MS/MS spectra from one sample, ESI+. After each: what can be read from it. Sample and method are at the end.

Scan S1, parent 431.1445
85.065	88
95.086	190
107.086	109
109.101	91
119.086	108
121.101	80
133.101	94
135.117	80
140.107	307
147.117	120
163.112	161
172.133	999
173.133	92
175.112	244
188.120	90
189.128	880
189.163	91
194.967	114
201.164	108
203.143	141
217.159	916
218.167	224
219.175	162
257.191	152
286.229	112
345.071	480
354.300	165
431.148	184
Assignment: Low-mass fragments fit 173.133 C13H17+, 172.133 C9H18NO2+, 163.112 C11H15O+, 147.117 C11H15+, 140.107 C8H14NO+, 135.117 C10H15+, 119.086 C9H11+, 109.101 C8H13+, 107.086 C8H11+, 95.086 C7H11+, 85.065 C5H9O+. Ranked ion formulas (unconfirmed): C21H23N2O8+, score 0.18. Observed at 662 s.

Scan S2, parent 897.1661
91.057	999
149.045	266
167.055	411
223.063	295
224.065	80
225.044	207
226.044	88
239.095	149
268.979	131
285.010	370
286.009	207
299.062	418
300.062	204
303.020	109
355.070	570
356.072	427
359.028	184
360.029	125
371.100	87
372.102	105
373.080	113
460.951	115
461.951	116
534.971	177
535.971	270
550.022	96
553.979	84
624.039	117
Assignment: Likely siloxane background ion. Observed at 772 s.

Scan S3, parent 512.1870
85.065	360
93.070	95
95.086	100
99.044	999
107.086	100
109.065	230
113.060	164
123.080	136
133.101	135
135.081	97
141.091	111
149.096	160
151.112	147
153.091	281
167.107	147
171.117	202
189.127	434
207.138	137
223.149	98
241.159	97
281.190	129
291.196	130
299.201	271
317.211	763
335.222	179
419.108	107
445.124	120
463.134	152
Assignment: Low-mass fragments fit 171.117 C13H15+, 167.107 C10H15O2+, 153.091 C9H13O2+, 151.112 C10H15O+, 141.091 C8H13O2+, 113.060 C6H9O2+, 109.065 C7H9O+, 107.086 C8H11+, 99.044 C5H7O2+, 95.086 C7H11+, 93.070 C7H9+, 85.065 C5H9O+. Ranked ion formulas (unconfirmed): C18H36NNaO12P+, score 0.12. Observed at 631 s.

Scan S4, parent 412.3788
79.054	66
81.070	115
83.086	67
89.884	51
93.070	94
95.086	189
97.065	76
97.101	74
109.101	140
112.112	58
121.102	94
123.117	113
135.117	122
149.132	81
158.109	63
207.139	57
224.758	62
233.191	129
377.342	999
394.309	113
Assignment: Likely formula C25H46O3 ([M+NH4]+, ion C25H50NO3+). Observed at 685 s.
Fragment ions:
79.054 = C6H7+
81.070 = C6H9+
83.086 = C6H11+
93.070 = C7H9+
95.086 = C7H11+
97.065 = C6H9O+
97.101 = C7H13+
109.101 = C8H13+
123.117 = C9H15+
135.117 = C10H15+
149.132 = C11H17+
207.139 = C13H19O2+
377.342 = C25H45O2+ (H2O + NH3 lost)

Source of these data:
Source given for the study: environmental samples
Instrument: Q Exactive
Preparation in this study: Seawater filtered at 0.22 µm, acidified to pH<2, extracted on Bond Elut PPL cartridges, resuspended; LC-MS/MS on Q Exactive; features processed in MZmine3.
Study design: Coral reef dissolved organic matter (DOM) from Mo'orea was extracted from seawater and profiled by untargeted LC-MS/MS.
Material: seawater DOM (PPL extract)
Setting: coral reef, Mo'orea
Method: Q Exactive LC-MS/MS, PPL extract
Project: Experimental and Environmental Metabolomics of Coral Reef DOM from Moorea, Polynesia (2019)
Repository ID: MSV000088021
